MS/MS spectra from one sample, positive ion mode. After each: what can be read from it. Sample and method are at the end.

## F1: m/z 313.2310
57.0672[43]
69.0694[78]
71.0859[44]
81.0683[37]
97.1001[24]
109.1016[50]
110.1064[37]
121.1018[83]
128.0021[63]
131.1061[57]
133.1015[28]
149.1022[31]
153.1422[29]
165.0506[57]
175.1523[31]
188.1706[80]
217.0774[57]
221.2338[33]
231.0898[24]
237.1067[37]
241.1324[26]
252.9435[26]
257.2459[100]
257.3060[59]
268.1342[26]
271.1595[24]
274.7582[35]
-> By mass alone: 121.1018 C9H13+, 109.1016 C8H13+, 71.0859 C5H11+, 69.0694 C5H9+. No formula scored well. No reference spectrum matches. Eluted at 8.2 min.

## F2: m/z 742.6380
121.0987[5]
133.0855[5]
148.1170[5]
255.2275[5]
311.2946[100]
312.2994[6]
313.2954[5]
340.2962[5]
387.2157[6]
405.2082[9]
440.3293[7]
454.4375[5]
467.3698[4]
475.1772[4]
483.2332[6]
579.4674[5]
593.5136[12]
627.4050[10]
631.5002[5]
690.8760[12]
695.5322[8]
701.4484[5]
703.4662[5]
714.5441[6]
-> Ranked ion formulas (unconfirmed): C47H84NO5+ (44% of fragment height). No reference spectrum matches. Eluted at 8.2 min.

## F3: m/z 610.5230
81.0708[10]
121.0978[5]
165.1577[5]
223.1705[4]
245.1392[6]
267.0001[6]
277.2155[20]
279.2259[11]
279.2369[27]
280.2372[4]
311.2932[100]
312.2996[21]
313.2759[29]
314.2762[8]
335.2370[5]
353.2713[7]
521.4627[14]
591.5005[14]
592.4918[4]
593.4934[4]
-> By mass alone: 121.0978 C4H13N2O2+, 81.0708 C6H9+. No formula scored well. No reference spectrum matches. Eluted at 8.2 min.

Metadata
Source: Lecanicillium psalliotae
Acquired on: Xevo TQ MS
Sample: medium: white rice; strain: H35
Study: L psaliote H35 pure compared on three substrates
